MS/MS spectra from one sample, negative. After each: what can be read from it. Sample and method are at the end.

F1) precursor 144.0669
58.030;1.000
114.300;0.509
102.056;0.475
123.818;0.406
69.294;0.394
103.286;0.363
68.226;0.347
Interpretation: [M-H]- of C6H11NO3; best candidate, uncertain: 4-acetamidobutanoate, CC(=O)NCCCC(=O)O. Much of the strong signal is not assigned to this ion. RT = 3543 s CE 37.

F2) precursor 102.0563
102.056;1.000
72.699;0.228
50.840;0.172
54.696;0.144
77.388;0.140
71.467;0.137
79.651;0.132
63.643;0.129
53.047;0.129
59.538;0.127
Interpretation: Best ion formula, uncertain: C4H8NO2-. Possibly formed in the source. Much of the strong signal is not assigned to this ion. RT = 3462 s CE 37.

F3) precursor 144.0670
102.056;1.000 "C4H8NO2- loss of C2H2O"
58.030;0.863 "C2H4NO- loss of C4H6O2"
58.953;0.468
53.335;0.439
62.306;0.423
Interpretation: [M-H]- of C6H11NO3; a weak lead is 4-acetamidobutanoate, CC(=O)NCCCC(=O)O or something close to it. Class: Carboxylic acids and derivatives. RT = 3492 s CE 37.
Possible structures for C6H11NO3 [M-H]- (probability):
  4-acetamidobutanoate, CC(=O)NCCCC(=O)O, p=0.43
  2-acetamidobutanoic acid, CCC(NC(C)=O)C(=O)O, p=0.16
  other, p=0.41

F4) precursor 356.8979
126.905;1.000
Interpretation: Likely inorganic or metal-containing ion. RT = 3542 s CE 37.

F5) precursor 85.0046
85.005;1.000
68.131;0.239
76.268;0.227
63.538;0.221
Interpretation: The ion is C2HN2O2-. A better scan would help confirm this. RT = 3491 s CE 37.

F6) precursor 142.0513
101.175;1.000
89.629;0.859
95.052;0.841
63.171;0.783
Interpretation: Best ion formula, uncertain: C6H8NO3-. This ion alone may not settle the call. Much of the strong signal is not assigned to this ion. RT = 3555 s CE 37.

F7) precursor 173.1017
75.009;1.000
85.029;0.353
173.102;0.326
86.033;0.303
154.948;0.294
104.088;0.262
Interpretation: Likely formula C8H15NO3 ([M-H]-, ion C8H14NO3-). The selected precursor is its M+1 isotope peak. RT = 3536 s CE 37.

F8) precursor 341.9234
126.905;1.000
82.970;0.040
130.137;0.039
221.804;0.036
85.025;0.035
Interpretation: Likely inorganic or metal-containing ion. RT = 3585 s CE 37.

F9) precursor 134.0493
134.048;1.000 "C5H4N5- (precursor)"
107.037;0.326 "C4H3N4- loss of HCN"
92.026;0.074 "C4H2N3- loss of CH2N2"
83.931;0.043
112.050;0.040
Interpretation: Likely formula C5H5N5 ([M-H]-, ion C5H4N5-). RT = 3477 s CE 37.
Possible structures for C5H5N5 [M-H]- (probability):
  Adenine, Nc1nc[nH]c2ncnc1-2, p=0.40
  1H-Pyrazolo[3,4-d]pyrimidin-4-amine, Nc1ncnc2[nH]ncc12, p=0.03
  other, p=0.57

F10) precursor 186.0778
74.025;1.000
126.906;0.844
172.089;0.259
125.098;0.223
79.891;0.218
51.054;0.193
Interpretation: Best ion formula, uncertain: C8H12NO4-. Much of the strong signal is not assigned to this ion. RT = 3463 s CE 37.

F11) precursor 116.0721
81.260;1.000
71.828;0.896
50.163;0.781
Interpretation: The ion is C5H10NO2-. A better scan would help confirm this. Much of the strong signal is not assigned to this ion. The spectrum may be mixed. RT = 3503 s CE 37.

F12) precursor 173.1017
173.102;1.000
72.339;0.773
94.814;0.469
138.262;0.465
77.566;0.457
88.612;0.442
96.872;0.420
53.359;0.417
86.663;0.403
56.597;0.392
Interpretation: The ion is C8H14NO3-. The selected precursor is its M+1 isotope peak. RT = 3461 s CE 37.

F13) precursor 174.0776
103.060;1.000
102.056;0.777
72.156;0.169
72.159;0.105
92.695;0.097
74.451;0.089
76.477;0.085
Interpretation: Likely formula C7H13NO4 ([M-H]-, ion C7H12NO4-). Much of the strong signal is not assigned to this ion. RT = 3499 s CE 37.

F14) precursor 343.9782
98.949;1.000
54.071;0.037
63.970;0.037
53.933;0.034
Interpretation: Likely inorganic or metal-containing ion. RT = 3507 s CE 37.

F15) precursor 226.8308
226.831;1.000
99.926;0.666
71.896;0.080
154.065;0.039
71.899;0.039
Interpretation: Likely inorganic or metal-containing ion. RT = 3544 s CE 37.

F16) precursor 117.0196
73.030;1.000 "C3H5O2- loss of CO2"
117.020;0.179 "C4H5O4- (precursor)"
76.985;0.158
Interpretation: The ion is C4H5O4-. A better scan would help confirm this. The spectrum may be mixed. RT = 3510 s CE 37.

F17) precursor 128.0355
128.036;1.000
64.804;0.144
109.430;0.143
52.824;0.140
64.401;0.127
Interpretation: Best ion formula, uncertain: C5H6NO3-. This ion alone may not settle the call. The spectrum may be mixed. RT = 3459 s CE 37.

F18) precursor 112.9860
68.996;1.000 "CF3- loss of CO2"
71.877;0.219
73.796;0.063
54.685;0.062
62.102;0.060
92.956;0.056
86.259;0.054
110.559;0.054
Interpretation: [M-H]- of C2HF3O2; best candidate, uncertain: Trifluoroacetic acid, O=C(O)C(F)(F)F. Class: Carboxylic acids and derivatives. RT = 3494 s CE 37.
Possible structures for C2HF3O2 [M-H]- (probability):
  Trifluoroacetic acid, O=C(O)C(F)(F)F, p=0.51
  2,2-difluoro-2-hydroxyacetyl fluoride, O=C(F)C(O)(F)F, p=0.12
  3,3,4-trifluorodioxetane, FC1OOC1(F)F, p=0.04
  other, p=0.33

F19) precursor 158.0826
72.046;1.000 "C3H6NO- loss of C4H6O2"
158.083;0.421 "C7H12NO3- (precursor)"
145.949;0.222
101.857;0.201
Interpretation: Likely formula C7H13NO3 ([M-H]-, ion C7H12NO3-). RT = 3548 s CE 37.

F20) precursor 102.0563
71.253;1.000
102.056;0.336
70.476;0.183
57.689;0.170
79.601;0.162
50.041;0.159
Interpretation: Best ion formula, uncertain: C4H8NO2-. Possibly formed in the source. Much of the strong signal is not assigned to this ion. RT = 3587 s CE 37.

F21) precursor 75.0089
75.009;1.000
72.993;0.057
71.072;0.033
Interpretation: The ion is C2H3O3-. RT = 3541 s CE 37.

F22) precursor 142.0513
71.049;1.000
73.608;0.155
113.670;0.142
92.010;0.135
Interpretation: Best ion formula, uncertain: C6H8NO3-. This ion alone may not settle the call. RT = 3499 s CE 37.

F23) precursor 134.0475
134.048;1.000 "C5H4N5- (precursor)"
107.037;0.284 "C4H3N4- loss of HCN"
92.026;0.078 "C4H2N3- loss of CH2N2"
121.871;0.039
113.055;0.038
96.986;0.032
97.131;0.032
Interpretation: [M-H]- of C5H5N5; best candidate, uncertain: Adenine, Nc1nc[nH]c2ncnc1-2. RT = 3477 s CE 37.
Possible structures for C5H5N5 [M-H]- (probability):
  Adenine, Nc1nc[nH]c2ncnc1-2, p=0.69
  1H-Pyrazolo[3,4-d]pyrimidin-4-amine, Nc1ncnc2[nH]ncc12, p=0.05
  1,6-dihydroimidazo[4,5-e][1,2,4]triazepine, C1=NNC=Nc2nc[nH]c21, p=0.03
  other, p=0.23

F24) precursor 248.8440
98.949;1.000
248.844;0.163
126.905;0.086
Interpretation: Likely inorganic or metal-containing ion. RT = 3583 s CE 37.

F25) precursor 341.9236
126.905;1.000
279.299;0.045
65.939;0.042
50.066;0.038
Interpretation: Likely inorganic or metal-containing ion. RT = 3510 s CE 37.

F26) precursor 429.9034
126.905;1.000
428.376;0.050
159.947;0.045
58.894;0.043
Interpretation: Likely inorganic or metal-containing ion. RT = 3503 s CE 37.

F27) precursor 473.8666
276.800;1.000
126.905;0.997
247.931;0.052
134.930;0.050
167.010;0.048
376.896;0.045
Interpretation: Likely inorganic or metal-containing ion. RT = 3545 s CE 37.

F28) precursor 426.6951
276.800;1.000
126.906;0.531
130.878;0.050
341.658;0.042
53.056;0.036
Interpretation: Likely inorganic or metal-containing ion. RT = 3546 s CE 37.

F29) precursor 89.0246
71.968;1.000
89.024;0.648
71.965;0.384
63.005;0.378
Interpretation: The ion is C3H5O3-. Much of the strong signal is not assigned to this ion. RT = 3545 s CE 37.

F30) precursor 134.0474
134.048;1.000 "C5H4N5- (precursor)"
107.037;0.337 "C4H3N4- loss of HCN"
69.289;0.044
111.403;0.043
64.259;0.042
69.451;0.038
Interpretation: The ion is C5H4N5-. A better scan would help confirm this. RT = 3502 s CE 37.

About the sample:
Source: Mus musculus
MS platform: Thermo Q Exactive Plus Orbitrap
Preparation in this study: Hepatocytes extracted on dry ice with 80:20 methanol:water, dried, reconstituted in acetonitrile:methanol:water; mixed mode HILICpak VT50 2D column, Q Exactive Plus, negative ESI, full MS 65-975 m/z.
Treatment: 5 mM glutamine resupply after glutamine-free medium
Genotype: wild type
Material: primary hepatocytes
Time: 60 min after glutamine
Run details: chromatography: Other; HILICpak VT50 2D column (150 mm x 2.0 mm, 5 µm particle size, Shodex, Japan)
Data set: GLS2KO vs WT mouse hepatocytes
